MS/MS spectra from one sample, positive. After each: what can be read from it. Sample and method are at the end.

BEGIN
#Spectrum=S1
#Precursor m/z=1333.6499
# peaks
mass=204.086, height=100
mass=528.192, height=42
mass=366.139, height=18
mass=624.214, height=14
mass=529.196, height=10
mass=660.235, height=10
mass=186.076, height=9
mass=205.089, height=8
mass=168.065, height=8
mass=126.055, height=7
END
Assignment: Best ion formula, uncertain: C63H101N2O28+. (p = 0.67). Retention time: 7.2 min.
Peaks: 366.139 = C14H24NO10+; 204.086 = C8H14NO5+; 186.076 = C8H12NO4+; 168.065 = C8H10NO3+

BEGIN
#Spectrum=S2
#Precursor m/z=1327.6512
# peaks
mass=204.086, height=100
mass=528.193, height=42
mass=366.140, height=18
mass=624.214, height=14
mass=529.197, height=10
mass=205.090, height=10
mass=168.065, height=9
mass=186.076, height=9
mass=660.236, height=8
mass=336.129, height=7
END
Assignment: Likely formula C62H100N2O27 ([M+Na]+, ion C62H100N2NaO27+). This ion alone may not settle the call. (p = 0.73). Retention time: 7.2 min.
Peaks: 204.086 = C8H14NO5+; 186.076 = C8H12NO4+; 168.065 = C8H10NO3+

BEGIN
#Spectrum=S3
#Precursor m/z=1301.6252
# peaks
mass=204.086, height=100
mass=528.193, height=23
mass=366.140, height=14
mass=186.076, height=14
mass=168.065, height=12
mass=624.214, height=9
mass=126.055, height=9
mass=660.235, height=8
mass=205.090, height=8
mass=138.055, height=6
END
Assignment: [M+H-H2O]+ of C62H98N2O28; a weak lead is Sarasinoside L, CC(=O)NC1C(OC2COC(OC3CCC4(C)C(CCC5=C6C(=O)CC(C(C)CC(=O)C=C(C)C)C6(C)CCC54O)C3(C)C)C(OC3OC(COC4OC(CO)C(O)C(O)C4OC4OC(CO)C(O)C(O)C4O)C(O)C(O)C3NC(C)=O)C2O)OC(CO)C(O)C1O or something close to it. (p = 0.57). Retention time: 7.2 min.
Peaks: 366.140 = C14H24NO10+; 204.086 = C8H14NO5+; 186.076 = C8H12NO4+; 168.065 = C8H10NO3+; 138.055 = C7H8NO2+

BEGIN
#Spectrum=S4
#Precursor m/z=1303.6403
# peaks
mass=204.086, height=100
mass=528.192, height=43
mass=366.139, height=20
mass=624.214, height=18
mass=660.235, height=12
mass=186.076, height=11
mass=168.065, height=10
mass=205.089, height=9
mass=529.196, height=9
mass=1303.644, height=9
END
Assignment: [M+H]+ of C62H98N2O27; a weak lead is Sarasinoside M, CC(=O)NC1C(OC2COC(OC3CCC4(C)C5=CCC6(C)C(=C(CCC4C3(C)C)O5)CCC6C(C)CC(=O)C=C(C)C)C(OC3OC(COC4OC(CO)C(O)C(O)C4OC4OC(CO)C(O)C(O)C4O)C(O)C(O)C3NC(C)=O)C2O)OC(CO)C(O)C1O or something close to it. (p = 0.52). Retention time: 7.2 min.
Peaks: 1303.644 = precursor; 366.139 = C14H24NO10+; 204.086 = C8H14NO5+; 186.076 = C8H12NO4+; 168.065 = C8H10NO3+
Candidates, with the chance of each: 0.07 Sarasinoside M, CC(=O)NC1C(OC2COC(OC3CCC4(C)C5=CCC6(C)C(=C(CCC4C3(C)C)O5)CCC6C(C)CC(=O)C=C(C)C)C(OC3OC(COC4OC(CO)C(O)C(O)C4OC4OC(CO)C(O)C(O)C4O)C(O)C(O)C3NC(C)=O)C2O)OC(CO)C(O)C1O as [M+H]+; 0.05 Sarasinoside H1/I1/O/P/Q/R, CC(=O)NC1C(OC2COC(OC3CCC4(C)C(CCC5=C6C(O)CC(C(C)CC(=O)C=C(C)C)C6(C)CCC54O)C3(C)C)C(OC3OC(COC4OC(CO)C(O)C(O)C4OC4OC(CO)C(O)C(O)C4O)C(O)C(O)C3NC(C)=O)C2O)OC(CO)C(O)C1O as [M+H-H2O]+; 0.88 other

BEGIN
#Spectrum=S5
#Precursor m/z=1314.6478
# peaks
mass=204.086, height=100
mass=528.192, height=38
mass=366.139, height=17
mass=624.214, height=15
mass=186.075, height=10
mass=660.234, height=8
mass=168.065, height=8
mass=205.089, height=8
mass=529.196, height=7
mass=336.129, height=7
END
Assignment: Best ion formula, uncertain: C63H100N3O26+. This ion alone may not settle the call. (p = 0.85). Retention time: 7.3 min.
Peaks: 366.139 = C14H24NO10+; 336.129 = C13H22NO9+; 204.086 = C8H14NO5+; 186.075 = C8H12NO4+; 168.065 = C8H10NO3+

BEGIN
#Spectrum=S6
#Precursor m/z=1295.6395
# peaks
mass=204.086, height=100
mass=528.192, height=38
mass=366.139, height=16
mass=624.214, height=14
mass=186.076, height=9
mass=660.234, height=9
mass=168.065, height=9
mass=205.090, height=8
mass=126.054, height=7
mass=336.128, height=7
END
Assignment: [M+Na]+ of C62H100N2O25; a weak lead is Sarasinoside G, CC(=O)NC1C(OC2COC(OC3CCC4(C)C5=CCC6(C)C(C(C)CC(=O)C=C(C)C)CCC6(C)C5CCC4C3(C)C)C(OC3OC(COC4OCC(O)C(O)C4OC4OC(CO)C(O)C(O)C4O)C(O)C(O)C3NC(C)=O)C2O)OC(CO)C(O)C1O or something close to it. This ion alone may not settle the call. (p = 0.55). Retention time: 7.3 min.
Peaks: 186.076 = C8H12NO4+; 168.065 = C8H10NO3+

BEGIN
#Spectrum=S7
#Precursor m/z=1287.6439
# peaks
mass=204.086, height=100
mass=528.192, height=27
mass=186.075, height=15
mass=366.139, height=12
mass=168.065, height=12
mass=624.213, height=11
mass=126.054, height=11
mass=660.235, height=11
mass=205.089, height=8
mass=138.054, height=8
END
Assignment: [M+H-H2O]+ of C62H98N2O27; a weak lead is Sarasinoside M, CC(=O)NC1C(OC2COC(OC3CCC4(C)C5=CCC6(C)C(=C(CCC4C3(C)C)O5)CCC6C(C)CC(=O)C=C(C)C)C(OC3OC(COC4OC(CO)C(O)C(O)C4OC4OC(CO)C(O)C(O)C4O)C(O)C(O)C3NC(C)=O)C2O)OC(CO)C(O)C1O or something close to it. What was isolated is the M+2 isotope of that ion. (p = 0.52). Retention time: 7.3 min.

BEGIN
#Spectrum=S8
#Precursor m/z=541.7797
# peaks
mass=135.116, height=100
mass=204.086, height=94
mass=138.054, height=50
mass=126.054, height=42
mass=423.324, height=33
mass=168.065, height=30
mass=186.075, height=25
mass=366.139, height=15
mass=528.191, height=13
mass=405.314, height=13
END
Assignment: Formula: undetermined. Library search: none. Retention time: 7.3 min.

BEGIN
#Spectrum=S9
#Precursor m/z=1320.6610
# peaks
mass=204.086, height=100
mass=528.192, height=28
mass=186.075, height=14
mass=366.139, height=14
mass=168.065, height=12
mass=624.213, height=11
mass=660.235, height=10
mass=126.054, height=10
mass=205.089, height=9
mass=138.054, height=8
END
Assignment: Best ion formula, uncertain: C63H102NO28+. (p = 0.70). Retention time: 7.5 min.
Peaks: 366.139 = C14H24NO10+; 204.086 = C8H14NO5+; 186.075 = C8H12NO4+; 168.065 = C8H10NO3+; 138.054 = C7H8NO2+

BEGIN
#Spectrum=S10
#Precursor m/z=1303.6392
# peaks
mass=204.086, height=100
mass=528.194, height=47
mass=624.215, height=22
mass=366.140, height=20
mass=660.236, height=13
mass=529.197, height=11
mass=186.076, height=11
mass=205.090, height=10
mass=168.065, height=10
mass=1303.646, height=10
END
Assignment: [M+H]+ of C62H98N2O27; a weak lead is Sarasinoside M, CC(=O)NC1C(OC2COC(OC3CCC4(C)C5=CCC6(C)C(=C(CCC4C3(C)C)O5)CCC6C(C)CC(=O)C=C(C)C)C(OC3OC(COC4OC(CO)C(O)C(O)C4OC4OC(CO)C(O)C(O)C4O)C(O)C(O)C3NC(C)=O)C2O)OC(CO)C(O)C1O or something close to it. (p = 0.52). Retention time: 7.6 min.
Peaks: 1303.646 = precursor; 366.140 = C14H24NO10+; 204.086 = C8H14NO5+; 186.076 = C8H12NO4+; 168.065 = C8H10NO3+
Candidates, with the chance of each: 0.07 Sarasinoside M, CC(=O)NC1C(OC2COC(OC3CCC4(C)C5=CCC6(C)C(=C(CCC4C3(C)C)O5)CCC6C(C)CC(=O)C=C(C)C)C(OC3OC(COC4OC(CO)C(O)C(O)C4OC4OC(CO)C(O)C(O)C4O)C(O)C(O)C3NC(C)=O)C2O)OC(CO)C(O)C1O as [M+H]+; 0.05 Sarasinoside H1/I1/O/P/Q/R, CC(=O)NC1C(OC2COC(OC3CCC4(C)C(CCC5=C6C(O)CC(C(C)CC(=O)C=C(C)C)C6(C)CCC54O)C3(C)C)C(OC3OC(COC4OC(CO)C(O)C(O)C4OC4OC(CO)C(O)C(O)C4O)C(O)C(O)C3NC(C)=O)C2O)OC(CO)C(O)C1O as [M+H-H2O]+; 0.88 other

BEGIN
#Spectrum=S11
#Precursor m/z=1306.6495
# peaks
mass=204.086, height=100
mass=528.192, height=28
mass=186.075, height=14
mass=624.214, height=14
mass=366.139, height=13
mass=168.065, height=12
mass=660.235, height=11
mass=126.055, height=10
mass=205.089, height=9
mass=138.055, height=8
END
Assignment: Likely formula C61H96N2O27 ([M+NH4]+, ion C61H100N3O27+). (p = 0.74). Retention time: 7.7 min.
Peaks: 366.139 = C14H24NO10+; 204.086 = C8H14NO5+; 186.075 = C8H12NO4+; 168.065 = C8H10NO3+; 138.055 = C7H8NO2+

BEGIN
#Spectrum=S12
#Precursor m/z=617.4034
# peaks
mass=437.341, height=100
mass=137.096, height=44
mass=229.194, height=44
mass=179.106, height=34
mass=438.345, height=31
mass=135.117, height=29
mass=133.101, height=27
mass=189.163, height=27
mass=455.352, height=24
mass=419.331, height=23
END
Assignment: Best ion formula, uncertain: C36H57O8+. (p = 0.81). Retention time: 7.7 min.
Peaks: 455.352 = C30H47O3+ loss of C6H10O5; 437.341 = C30H45O2+ loss of C6H12O6; 419.331 = C30H43O+ loss of C6H14O7; 229.194 = C17H25+; 189.163 = C14H21+; 179.106 = C11H15O2+; 137.096 = C9H13O+; 135.117 = C10H15+; 133.101 = C10H13+

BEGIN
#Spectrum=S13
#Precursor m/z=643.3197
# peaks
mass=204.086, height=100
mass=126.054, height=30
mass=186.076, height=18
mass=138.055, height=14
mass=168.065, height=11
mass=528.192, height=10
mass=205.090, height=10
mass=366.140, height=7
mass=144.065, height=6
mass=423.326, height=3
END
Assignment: Formula: undetermined. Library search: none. Retention time: 7.7 min.

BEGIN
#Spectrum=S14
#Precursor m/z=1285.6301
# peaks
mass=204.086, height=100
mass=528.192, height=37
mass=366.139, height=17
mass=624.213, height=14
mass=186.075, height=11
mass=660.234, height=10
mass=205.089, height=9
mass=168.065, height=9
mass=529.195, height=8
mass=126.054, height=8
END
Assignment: [M+H-H2O]+ of C62H98N2O27; a weak lead is Sarasinoside M, CC(=O)NC1C(OC2COC(OC3CCC4(C)C5=CCC6(C)C(=C(CCC4C3(C)C)O5)CCC6C(C)CC(=O)C=C(C)C)C(OC3OC(COC4OC(CO)C(O)C(O)C4OC4OC(CO)C(O)C(O)C4O)C(O)C(O)C3NC(C)=O)C2O)OC(CO)C(O)C1O or something close to it. (p = 0.52). Retention time: 7.7 min.
Peaks: 366.139 = C14H24NO10+; 204.086 = C8H14NO5+; 186.075 = C8H12NO4+; 168.065 = C8H10NO3+

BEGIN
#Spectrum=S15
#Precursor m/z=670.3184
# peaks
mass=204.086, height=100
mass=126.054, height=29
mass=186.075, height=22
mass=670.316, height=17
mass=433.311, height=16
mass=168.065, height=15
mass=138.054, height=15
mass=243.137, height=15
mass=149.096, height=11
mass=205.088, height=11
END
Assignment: Candidate ion formulas, none certain: C34H49NNaO11+ 0.19. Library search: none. Retention time: 7.7 min.

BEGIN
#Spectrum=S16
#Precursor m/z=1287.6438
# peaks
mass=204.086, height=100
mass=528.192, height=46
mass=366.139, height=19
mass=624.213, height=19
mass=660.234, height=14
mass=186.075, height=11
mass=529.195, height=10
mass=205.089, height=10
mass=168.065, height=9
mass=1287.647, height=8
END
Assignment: [M+H-H2O]+ of C62H98N2O27; a weak lead is Sarasinoside M, CC(=O)NC1C(OC2COC(OC3CCC4(C)C5=CCC6(C)C(=C(CCC4C3(C)C)O5)CCC6C(C)CC(=O)C=C(C)C)C(OC3OC(COC4OC(CO)C(O)C(O)C4OC4OC(CO)C(O)C(O)C4O)C(O)C(O)C3NC(C)=O)C2O)OC(CO)C(O)C1O or something close to it. What was isolated is the M+2 isotope of that ion. (p = 0.52). Retention time: 7.8 min.

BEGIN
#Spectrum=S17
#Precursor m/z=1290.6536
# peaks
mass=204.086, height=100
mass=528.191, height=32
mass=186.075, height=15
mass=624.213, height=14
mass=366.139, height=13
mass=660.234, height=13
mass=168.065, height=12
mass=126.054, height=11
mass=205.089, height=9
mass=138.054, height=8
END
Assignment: [M+NH4]+ of C61H96N2O26; a weak lead is Sarasinoside M2, CC(=O)NC1C(OC2COC(OC3CCC4(C)C5=CCC6(C)C(=C(CCC4C3(C)C)O5)CCC6C(C)CC(=O)C=C(C)C)C(OC3OC(COC4OCC(O)C(O)C4OC4OC(CO)C(O)C(O)C4O)C(O)C(O)C3NC(C)=O)C2O)OC(CO)C(O)C1O or something close to it. (p = 0.59). Retention time: 7.8 min.
Peaks: 366.139 = C14H24NO10+; 204.086 = C8H14NO5+; 186.075 = C8H12NO4+; 168.065 = C8H10NO3+; 138.054 = C7H8NO2+

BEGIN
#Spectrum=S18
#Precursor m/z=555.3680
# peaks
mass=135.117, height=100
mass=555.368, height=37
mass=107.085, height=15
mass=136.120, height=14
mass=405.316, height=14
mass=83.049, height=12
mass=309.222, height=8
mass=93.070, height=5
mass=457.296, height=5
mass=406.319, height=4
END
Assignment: Best ion formula, uncertain: C34H51O6+. (p = 0.65). Retention time: 8.0 min.
Peaks: 555.368 = precursor; 457.296 = C28H41O5+ loss of C6H10O; 405.316 = C29H41O+ loss of C5H10O5; 309.222 = C22H29O+; 135.117 = C10H15+; 107.085 = C8H11+; 93.070 = C7H9+; 83.049 = C5H7O+

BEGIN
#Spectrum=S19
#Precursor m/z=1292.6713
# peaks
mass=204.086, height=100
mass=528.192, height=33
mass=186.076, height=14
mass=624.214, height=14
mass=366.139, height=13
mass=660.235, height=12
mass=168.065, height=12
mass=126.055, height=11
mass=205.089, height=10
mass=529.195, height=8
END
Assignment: Likely formula C61H98N2O26 ([M+NH4]+, ion C61H102N3O26+). (p = 0.76). Retention time: 8.0 min.
Peaks: 366.139 = C14H24NO10+; 204.086 = C8H14NO5+; 186.076 = C8H12NO4+; 168.065 = C8H10NO3+

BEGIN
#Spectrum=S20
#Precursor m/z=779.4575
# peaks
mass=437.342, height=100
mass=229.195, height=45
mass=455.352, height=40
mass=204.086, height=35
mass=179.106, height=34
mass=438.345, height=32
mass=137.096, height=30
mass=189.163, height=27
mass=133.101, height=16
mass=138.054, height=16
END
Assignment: Best ion formula, uncertain: C42H67O13+. (p = 0.65). Retention time: 8.0 min.
Peaks: 455.352 = C30H47O3+; 437.342 = C30H45O2+; 229.195 = C17H25+; 189.163 = C14H21+; 179.106 = C11H15O2+; 137.096 = C9H13O+; 133.101 = C10H13+

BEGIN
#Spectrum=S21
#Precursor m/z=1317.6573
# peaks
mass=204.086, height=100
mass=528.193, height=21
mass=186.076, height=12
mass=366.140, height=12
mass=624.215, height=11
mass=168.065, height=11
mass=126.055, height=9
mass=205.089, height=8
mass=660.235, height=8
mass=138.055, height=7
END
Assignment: Likely Sarasinoside H2/I2, COC1CC(C(C)CC(=O)C=C(C)C)C2(C)CCC3(O)C(=C12)CCC1C(C)(C)C(OC2OCC(OC4OC(CO)C(O)C(O)C4NC(C)=O)C(O)C2OC2OC(COC4OC(CO)C(O)C(O)C4OC4OC(CO)C(O)C(O)C4O)C(O)C(O)C2NC(C)=O)CCC13C or a close isomer (C63H102N2O28, [M+H-H2O]+). (p = 0.78). Retention time: 8.1 min.
Peaks: 366.140 = C14H24NO10+; 204.086 = C8H14NO5+; 186.076 = C8H12NO4+; 168.065 = C8H10NO3+; 138.055 = C7H8NO2+
Candidates for C63H102N2O28 [M+H-H2O]+, with the chance of each: 0.11 Sarasinoside H2/I2, COC1CC(C(C)CC(=O)C=C(C)C)C2(C)CCC3(O)C(=C12)CCC1C(C)(C)C(OC2OCC(OC4OC(CO)C(O)C(O)C4NC(C)=O)C(O)C2OC2OC(COC4OC(CO)C(O)C(O)C4OC4OC(CO)C(O)C(O)C4O)C(O)C(O)C2NC(C)=O)CCC13C; 0.89 other

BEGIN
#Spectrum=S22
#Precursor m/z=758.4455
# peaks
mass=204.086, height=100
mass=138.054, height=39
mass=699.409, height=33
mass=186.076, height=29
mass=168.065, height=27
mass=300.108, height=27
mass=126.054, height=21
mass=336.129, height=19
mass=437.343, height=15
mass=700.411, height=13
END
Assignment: Candidate ion formulas, none certain: C42H64NO11+ 0.13. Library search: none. Retention time: 8.1 min.

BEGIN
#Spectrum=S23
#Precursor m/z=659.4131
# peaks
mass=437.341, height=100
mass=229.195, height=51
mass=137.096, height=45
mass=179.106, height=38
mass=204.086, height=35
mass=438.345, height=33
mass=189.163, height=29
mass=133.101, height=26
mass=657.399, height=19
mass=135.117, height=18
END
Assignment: Likely formula C38H58O9 ([M+H]+, ion C38H59O9+). (p = 0.83). Retention time: 8.1 min.
Peaks: 437.341 = C30H45O2+; 229.195 = C17H25+; 189.163 = C14H21+; 179.106 = C11H15O2+; 137.096 = C9H13O+; 135.117 = C10H15+; 133.101 = C10H13+

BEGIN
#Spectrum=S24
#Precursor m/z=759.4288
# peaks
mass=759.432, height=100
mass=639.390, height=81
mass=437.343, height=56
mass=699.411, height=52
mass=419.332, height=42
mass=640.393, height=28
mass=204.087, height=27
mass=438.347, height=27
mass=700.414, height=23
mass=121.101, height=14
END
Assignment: Likely formula C40H64O12 ([M+Na]+, ion C40H64NaO12+). (p = 0.73). Retention time: 8.2 min.
Peaks: 759.432 = precursor; 121.101 = C9H13+

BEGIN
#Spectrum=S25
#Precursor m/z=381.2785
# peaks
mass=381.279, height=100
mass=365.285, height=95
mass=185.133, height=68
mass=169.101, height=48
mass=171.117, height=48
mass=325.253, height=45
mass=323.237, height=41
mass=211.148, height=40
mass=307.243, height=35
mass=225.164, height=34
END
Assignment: Best ion formula, uncertain: C26H37O2+. (p = 0.79). Retention time: 8.2 min.
Peaks: 381.279 = precursor; 325.253 = C23H33O+ loss of C3H4O; 323.237 = C23H31O+ loss of C3H6O; 307.243 = C23H31+ loss of C3H6O2; 225.164 = C17H21+ loss of C9H16O2; 211.148 = C16H19+ loss of C10H18O2; 185.133 = C14H17+ loss of C12H20O2; 171.117 = C13H15+; 169.101 = C13H13+

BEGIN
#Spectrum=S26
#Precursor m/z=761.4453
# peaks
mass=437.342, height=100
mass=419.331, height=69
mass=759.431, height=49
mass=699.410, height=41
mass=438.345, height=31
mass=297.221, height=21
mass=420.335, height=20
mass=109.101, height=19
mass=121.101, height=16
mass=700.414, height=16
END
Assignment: Best ion formula, uncertain: C42H65O12+. (p = 0.79). Retention time: 8.3 min.
Peaks: 699.410 = C40H59O10+ loss of C2H6O2; 437.342 = C30H45O2+; 419.331 = C30H43O+; 297.221 = C21H29O+; 121.101 = C9H13+; 109.101 = C8H13+

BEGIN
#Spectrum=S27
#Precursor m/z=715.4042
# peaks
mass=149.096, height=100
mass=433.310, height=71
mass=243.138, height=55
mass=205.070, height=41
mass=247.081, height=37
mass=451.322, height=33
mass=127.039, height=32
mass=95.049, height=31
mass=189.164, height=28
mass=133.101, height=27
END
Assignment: Best ion formula, uncertain: C40H59O11+. (p = 0.65). Retention time: 8.3 min.
Peaks: 433.310 = C30H41O2+; 247.081 = C10H15O7+; 243.138 = C16H19O2+; 205.070 = C8H13O6+; 189.164 = C14H21+; 149.096 = C10H13O+; 133.101 = C10H13+; 127.039 = C6H7O3+; 95.049 = C6H7O+

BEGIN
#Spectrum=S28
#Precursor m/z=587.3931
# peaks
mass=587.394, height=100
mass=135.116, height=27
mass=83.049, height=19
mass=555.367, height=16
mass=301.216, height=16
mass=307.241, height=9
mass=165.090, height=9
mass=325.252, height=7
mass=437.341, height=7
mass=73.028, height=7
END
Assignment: Best ion formula, uncertain: C35H55O7+. (p = 0.82). Retention time: 8.3 min.
Peaks: 587.394 = precursor; 555.367 = C34H51O6+ loss of CH4O; 437.341 = C30H45O2+ loss of C5H10O5; 325.252 = C23H33O+; 307.241 = C23H31+; 301.216 = C20H29O2+; 165.090 = C10H13O2+; 135.116 = C10H15+; 83.049 = C5H7O+; 73.028 = C3H5O2+

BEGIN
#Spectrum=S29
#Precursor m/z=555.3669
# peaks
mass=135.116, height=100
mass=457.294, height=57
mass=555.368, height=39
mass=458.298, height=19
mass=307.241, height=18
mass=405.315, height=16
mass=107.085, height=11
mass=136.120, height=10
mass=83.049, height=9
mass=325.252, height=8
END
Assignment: Best ion formula, uncertain: C34H51O6+. (p = 0.65). Retention time: 8.3 min.
Peaks: 555.368 = precursor; 457.294 = C28H41O5+ loss of C6H10O; 405.315 = C29H41O+ loss of C5H10O5; 325.252 = C23H33O+; 307.241 = C23H31+; 135.116 = C10H15+; 107.085 = C8H11+; 83.049 = C5H7O+

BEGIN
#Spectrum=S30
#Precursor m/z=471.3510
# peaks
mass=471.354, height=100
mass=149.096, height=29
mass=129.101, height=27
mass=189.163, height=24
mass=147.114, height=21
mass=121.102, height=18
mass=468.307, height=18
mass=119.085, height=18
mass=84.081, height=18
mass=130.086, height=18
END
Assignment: Low-mass fragments fit 121.102 C9H13+, 84.081 C5H10N+. Formula: undetermined. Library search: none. Retention time: 8.3 min.

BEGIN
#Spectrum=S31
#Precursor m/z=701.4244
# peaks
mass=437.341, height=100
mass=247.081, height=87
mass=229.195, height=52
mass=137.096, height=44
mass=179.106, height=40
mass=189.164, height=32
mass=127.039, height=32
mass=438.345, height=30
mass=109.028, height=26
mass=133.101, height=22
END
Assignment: Likely formula C40H60O10 ([M+H]+, ion C40H61O10+). (p = 0.87). Retention time: 8.3 min.
Peaks: 437.341 = C30H45O2+; 247.081 = C10H15O7+; 229.195 = C17H25+; 189.164 = C14H21+; 179.106 = C11H15O2+; 137.096 = C9H13O+; 133.101 = C10H13+; 127.039 = C6H7O3+; 109.028 = C6H5O2+

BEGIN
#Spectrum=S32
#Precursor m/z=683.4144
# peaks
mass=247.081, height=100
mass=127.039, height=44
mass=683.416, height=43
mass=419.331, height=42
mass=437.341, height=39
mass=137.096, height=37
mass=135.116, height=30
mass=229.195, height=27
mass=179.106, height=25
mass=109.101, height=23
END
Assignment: Best ion formula, uncertain: C40H59O9+. (p = 0.87). Retention time: 8.4 min.
Peaks: 683.416 = precursor; 437.341 = C30H45O2+; 419.331 = C30H43O+; 247.081 = C10H15O7+; 229.195 = C17H25+; 179.106 = C11H15O2+; 137.096 = C9H13O+; 135.116 = C10H15+; 127.039 = C6H7O3+; 109.101 = C8H13+

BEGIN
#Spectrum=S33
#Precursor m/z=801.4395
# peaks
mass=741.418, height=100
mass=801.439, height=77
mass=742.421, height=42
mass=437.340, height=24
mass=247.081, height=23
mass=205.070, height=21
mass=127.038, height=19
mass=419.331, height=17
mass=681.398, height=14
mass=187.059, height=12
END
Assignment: Likely formula C42H66O13 ([M+Na]+, ion C42H66NaO13+). This scan alone may not settle the call. (p = 0.90). Retention time: 8.4 min.
Peaks: 801.439 = precursor; 741.418 = C40H62NaO11+ loss of C2H4O2; 205.070 = C8H13O6+; 187.059 = C8H11O5+; 127.038 = C6H7O3+

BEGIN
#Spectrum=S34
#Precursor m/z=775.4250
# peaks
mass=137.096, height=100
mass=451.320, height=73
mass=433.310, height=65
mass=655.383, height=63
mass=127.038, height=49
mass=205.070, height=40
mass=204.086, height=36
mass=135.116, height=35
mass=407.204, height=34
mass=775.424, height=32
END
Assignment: Likely formula C42H62O13 ([M+H]+, ion C42H63O13+). (p = 0.83). Retention time: 8.4 min.
Peaks: 775.424 = precursor; 655.383 = C38H55O9+ loss of C4H8O4; 451.320 = C30H43O3+; 433.310 = C30H41O2+; 407.204 = C22H31O7+; 205.070 = C8H13O6+; 137.096 = C9H13O+; 135.116 = C10H15+; 127.038 = C6H7O3+

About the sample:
Organism or sample type: Melophlus (sponge)
Run details: extract: dichloromethane-methanol (1:1); setting: Guam; material: frozen sponge tissue; method: C18 reversed phase, positive ESI, Bruker ImpactII Qq-TOF
Data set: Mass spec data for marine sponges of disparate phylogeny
Tags: Marine sponge, Natural products
